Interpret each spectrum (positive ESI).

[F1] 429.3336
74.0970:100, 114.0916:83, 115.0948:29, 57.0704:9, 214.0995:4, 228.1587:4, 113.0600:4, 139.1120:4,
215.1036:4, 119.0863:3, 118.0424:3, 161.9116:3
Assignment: Small ions: 114.0916 C6H12NO+, 74.0970 C4H12N+, 57.0704 C4H9+. Candidate ion formulas, none certain: C23H45N2O5+ 0.20. Elutes at 439 s.

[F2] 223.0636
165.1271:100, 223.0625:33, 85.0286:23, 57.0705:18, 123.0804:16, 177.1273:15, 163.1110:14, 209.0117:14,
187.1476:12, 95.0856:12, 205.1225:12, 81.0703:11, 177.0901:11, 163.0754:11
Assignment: Small ions: 95.0856 C7H11+, 85.0286 C4H5O2+, 81.0703 C6H9+, 57.0705 C4H9+. Elutes at 441 s.

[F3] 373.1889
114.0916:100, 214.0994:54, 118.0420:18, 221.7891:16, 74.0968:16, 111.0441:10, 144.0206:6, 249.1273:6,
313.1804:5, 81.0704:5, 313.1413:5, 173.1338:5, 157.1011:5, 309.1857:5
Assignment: Small ions: 157.1011 C12H13+, 114.0916 C6H12NO+, 111.0441 C6H7O2+, 81.0704 C6H9+, 74.0968 C4H12N+. Elutes at 443 s.

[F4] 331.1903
203.1066:100 <C13H15O2+>, 331.1890:48 <precursor>, 59.0497:12 <C3H7O+>, 215.1060:11, 285.1851:11 <C19H25O2+ (CH2O2 lost)>, 313.1781:11, 171.0798:9, 229.1226:9 <C15H17O2+>,
267.1730:8, 157.1007:8 <C12H13+>, 222.1288:7, 145.0645:7 <C10H9O+>, 227.1407:7, 239.1426:7
Assignment: C20H27O4+; most likely C20H26O4 as [M+H]+. No structure assigned. Elutes at 446 s.

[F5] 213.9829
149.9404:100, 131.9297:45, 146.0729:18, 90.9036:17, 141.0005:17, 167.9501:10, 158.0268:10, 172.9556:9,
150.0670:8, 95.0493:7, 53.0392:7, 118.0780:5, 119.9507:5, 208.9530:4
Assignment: Likely inorganic or metal-containing ion. A better scan would help confirm this. Elutes at 446 s.

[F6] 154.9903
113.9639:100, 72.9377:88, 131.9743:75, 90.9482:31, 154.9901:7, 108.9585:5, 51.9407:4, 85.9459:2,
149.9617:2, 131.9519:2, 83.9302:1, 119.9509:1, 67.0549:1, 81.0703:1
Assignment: Likely inorganic or metal-containing ion. Elutes at 446 s.

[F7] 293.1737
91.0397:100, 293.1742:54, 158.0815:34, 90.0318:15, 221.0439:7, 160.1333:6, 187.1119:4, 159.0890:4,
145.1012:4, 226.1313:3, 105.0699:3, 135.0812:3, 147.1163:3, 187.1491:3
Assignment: Small ions: 160.1333 C8H18NO2+, 91.0397 C3H7O3+. Elutes at 448 s.

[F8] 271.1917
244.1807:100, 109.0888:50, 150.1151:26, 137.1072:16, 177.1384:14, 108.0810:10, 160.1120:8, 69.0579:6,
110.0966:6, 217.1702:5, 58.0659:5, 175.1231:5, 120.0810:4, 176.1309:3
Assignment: Neutral losses: HCN to 244.1807. Candidate ion formulas, none certain: C16H23N4+ 0.77. If right, neutral C16H22N4, [M+H]+. Assuming C16H23N4+: peaks explained: 244.1807 C15H22N3+, 217.1702 C14H21N2+, 177.1384 C11H17N2+, 175.1231 C11H15N2+, 160.1120 C11H14N+, 137.1072 C8H13N2+, 120.0810 C8H10N+, 110.0966 C7H12N+, 108.0810 C7H10N+, 58.0659 C3H8N+. Elutes at 448 s.

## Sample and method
Source given for the study: environmental samples
Mass spectrometer: Q Exactive
Method: LC-MS/MS positive mode, Q Exactive
Setting: shipboard incubation experiment
Time: start (T0)
Material: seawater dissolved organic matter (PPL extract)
Depth: 5m
Title: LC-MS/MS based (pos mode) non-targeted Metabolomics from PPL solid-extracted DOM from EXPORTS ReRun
